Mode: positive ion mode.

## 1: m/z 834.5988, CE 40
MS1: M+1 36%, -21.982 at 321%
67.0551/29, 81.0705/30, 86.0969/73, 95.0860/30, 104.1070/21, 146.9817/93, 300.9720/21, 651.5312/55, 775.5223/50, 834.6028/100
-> Ion C46H86NNaO8P+, likely [M+Na]+ of C46H86NO8P; structure open. Class: Glycerophospholipids. Observed at 11.6 min.
Peak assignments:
- m/z 67.0551 C5H7+
- m/z 81.0705 C6H9+
- m/z 86.0969 C5H12N+
- m/z 95.0860 C7H11+
- m/z 104.1070 C5H14NO+
- m/z 146.9817 C2H5NaO4P+
- m/z 834.6028 C46H86NNaO8P+ (precursor)

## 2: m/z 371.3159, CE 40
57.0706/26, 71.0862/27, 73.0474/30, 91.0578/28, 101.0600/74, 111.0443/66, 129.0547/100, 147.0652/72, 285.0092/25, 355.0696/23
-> Likely Di(2-ethylhexyl) adipate, CCCCC(CC)COC(=O)CCCCC(=O)OCC(CC)CCCC (C22H42O4, [M+H]+). Class: Fatty Acyls. The spectrum may be mixed. Observed at 10.6 min.
Peak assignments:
- m/z 57.0706 C4H9+
- m/z 71.0862 C5H11+
- m/z 101.0600 C5H9O2+
- m/z 111.0443 C6H7O2+
- m/z 129.0547 C6H9O3+
- m/z 147.0652 C6H11O4+
Chance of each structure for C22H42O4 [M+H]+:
- 0.84 Di(2-ethylhexyl) adipate, CCCCC(CC)COC(=O)CCCCC(=O)OCC(CC)CCCC
- 0.16 none of these

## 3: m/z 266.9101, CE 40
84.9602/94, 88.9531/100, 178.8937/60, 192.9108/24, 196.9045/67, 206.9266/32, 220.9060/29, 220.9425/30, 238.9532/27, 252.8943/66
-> Likely inorganic or metal-containing ion. The spectrum may be mixed. Observed at 11.8 min.

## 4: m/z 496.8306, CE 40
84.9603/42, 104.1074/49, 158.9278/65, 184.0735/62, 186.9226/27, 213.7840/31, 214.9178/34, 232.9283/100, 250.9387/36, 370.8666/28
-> Likely inorganic or metal-containing ion. The spectrum may be mixed. Observed at 11.9 min.

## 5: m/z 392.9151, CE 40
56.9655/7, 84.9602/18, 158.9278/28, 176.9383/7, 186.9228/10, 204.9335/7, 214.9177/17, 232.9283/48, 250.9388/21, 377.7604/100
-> Likely inorganic or metal-containing ion. The spectrum may be mixed. Observed at 11.7 min.

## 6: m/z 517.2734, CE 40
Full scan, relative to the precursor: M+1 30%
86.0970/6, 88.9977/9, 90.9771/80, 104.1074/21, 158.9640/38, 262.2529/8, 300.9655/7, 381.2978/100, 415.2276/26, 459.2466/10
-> Low-mass fragments fit 104.1074 C5H14NO+, 86.0970 C5H12N+. Observed at 10.7 min.

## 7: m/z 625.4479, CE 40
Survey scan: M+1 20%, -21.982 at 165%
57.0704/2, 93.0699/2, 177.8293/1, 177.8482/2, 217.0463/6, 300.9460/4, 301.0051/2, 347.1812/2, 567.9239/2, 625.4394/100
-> Low-mass fragments fit 93.0699 C7H9+, 57.0704 C4H9+. Observed at 10.6 min.

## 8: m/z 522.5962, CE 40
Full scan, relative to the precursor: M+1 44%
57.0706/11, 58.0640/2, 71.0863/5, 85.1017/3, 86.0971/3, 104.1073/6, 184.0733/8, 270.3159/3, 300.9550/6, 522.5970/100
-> Low-mass fragments fit 104.1073 C5H14NO+, 86.0971 C5H12N+, 85.1017 C6H13+, 71.0863 C5H11+, 57.0706 C4H9+. Observed at 11.3 min.

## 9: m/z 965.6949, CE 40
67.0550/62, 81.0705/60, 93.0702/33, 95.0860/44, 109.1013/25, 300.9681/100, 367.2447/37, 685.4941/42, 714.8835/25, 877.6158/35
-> Low-mass fragments fit 109.1013 C8H13+, 95.0860 C7H11+, 93.0702 C7H9+, 81.0705 C6H9+, 67.0550 C5H7+. The spectrum may be mixed. Observed at 11.2 min.

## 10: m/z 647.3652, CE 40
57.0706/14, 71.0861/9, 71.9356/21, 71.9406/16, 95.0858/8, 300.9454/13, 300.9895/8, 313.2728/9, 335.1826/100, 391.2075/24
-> Low-mass fragments fit 95.0858 C7H11+, 71.0861 C5H11+, 57.0706 C4H9+. The spectrum may be mixed. Observed at 10.9 min.

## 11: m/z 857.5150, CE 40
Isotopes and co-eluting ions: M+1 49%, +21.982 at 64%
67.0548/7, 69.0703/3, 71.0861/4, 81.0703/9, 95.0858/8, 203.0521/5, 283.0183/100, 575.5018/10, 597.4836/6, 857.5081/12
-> Ion formula C43H79NaO13P+; adduct and structure open. Observed at 10.9 min.

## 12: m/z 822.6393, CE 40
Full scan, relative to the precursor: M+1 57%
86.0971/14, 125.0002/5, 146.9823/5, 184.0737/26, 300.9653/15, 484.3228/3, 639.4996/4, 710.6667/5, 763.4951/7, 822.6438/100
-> Low-mass fragments fit 86.0971 C5H12N+. Observed at 11.5 min.

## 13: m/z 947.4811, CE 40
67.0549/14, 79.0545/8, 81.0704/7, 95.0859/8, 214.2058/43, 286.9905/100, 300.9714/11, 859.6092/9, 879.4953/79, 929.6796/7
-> Low-mass fragments fit 95.0859 C7H11+, 81.0704 C6H9+, 79.0545 C6H7+, 67.0549 C5H7+. The spectrum may be mixed. Observed at 11.1 min.

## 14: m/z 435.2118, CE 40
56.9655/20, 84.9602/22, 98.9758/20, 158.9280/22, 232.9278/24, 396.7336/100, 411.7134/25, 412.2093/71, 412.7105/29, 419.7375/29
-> Unknown. Observed at 11.8 min.

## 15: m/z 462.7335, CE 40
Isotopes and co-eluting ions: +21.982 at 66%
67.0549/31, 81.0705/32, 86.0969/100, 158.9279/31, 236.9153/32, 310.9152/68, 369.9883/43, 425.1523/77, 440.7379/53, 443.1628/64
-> Low-mass fragments fit 86.0969 C5H12N+, 81.0705 C6H9+, 67.0549 C5H7+. Observed at 11.8 min.

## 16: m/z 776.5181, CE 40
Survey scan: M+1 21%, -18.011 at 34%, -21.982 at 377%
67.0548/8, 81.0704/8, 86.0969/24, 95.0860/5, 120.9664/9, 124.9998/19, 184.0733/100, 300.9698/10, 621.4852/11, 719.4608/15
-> Ion formula probably C42H76NNaO8P+. Class: Glycerophospholipids. This ion alone may not settle the call. Observed at 11.2 min.
Peak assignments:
- m/z 67.0548 C5H7+
- m/z 81.0704 C6H9+
- m/z 86.0969 C5H12N+
- m/z 95.0860 C7H11+

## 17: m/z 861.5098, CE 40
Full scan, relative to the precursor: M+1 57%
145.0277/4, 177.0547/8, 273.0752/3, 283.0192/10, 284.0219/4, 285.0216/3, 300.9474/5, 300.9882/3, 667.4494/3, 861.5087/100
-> Not annotated. Observed at 10.9 min.

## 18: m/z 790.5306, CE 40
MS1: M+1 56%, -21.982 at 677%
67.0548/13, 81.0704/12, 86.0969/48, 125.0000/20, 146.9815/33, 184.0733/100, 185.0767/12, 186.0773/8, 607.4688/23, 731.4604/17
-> Losses from the precursor: C3H9N to 731.4604. Low-mass fragments fit 86.0969 C5H12N+, 81.0704 C6H9+, 67.0548 C5H7+. Observed at 11.2 min.

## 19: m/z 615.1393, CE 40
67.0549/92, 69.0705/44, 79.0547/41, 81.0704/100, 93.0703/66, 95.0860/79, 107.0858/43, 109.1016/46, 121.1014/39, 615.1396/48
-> Formula candidates: C22H31O20+ 0.65. The first would be C22H30O20 as [M+H]+. Assuming C22H31O20+: fragment formulas: 121.1014 C9H13+, 109.1016 C8H13+, 107.0858 C8H11+, 95.0860 C7H11+, 93.0703 C7H9+, 81.0704 C6H9+, 79.0547 C6H7+, 69.0705 C5H9+, 67.0549 C5H7+. The spectrum may be mixed. Observed at 11.2 min.

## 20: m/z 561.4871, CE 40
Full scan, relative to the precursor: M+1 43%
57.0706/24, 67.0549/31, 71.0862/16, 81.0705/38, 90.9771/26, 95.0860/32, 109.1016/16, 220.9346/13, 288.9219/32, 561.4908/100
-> Ion formula probably C36H65O4+. Observed at 11.0 min.
Peak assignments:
- m/z 57.0706 C4H9+
- m/z 67.0549 C5H7+
- m/z 71.0862 C5H11+
- m/z 81.0705 C6H9+
- m/z 95.0860 C7H11+
- m/z 109.1016 C8H13+
- m/z 561.4908 C36H65O4+ (precursor)

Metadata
Organism: Triticum aestivum
Mass spectrometer: Thermo Q Exactive HF-X Orbitrap
Material: grain
Method: positive polarity, C18
Extract: 80% methanol
Strain: Zhoumai 22
Sample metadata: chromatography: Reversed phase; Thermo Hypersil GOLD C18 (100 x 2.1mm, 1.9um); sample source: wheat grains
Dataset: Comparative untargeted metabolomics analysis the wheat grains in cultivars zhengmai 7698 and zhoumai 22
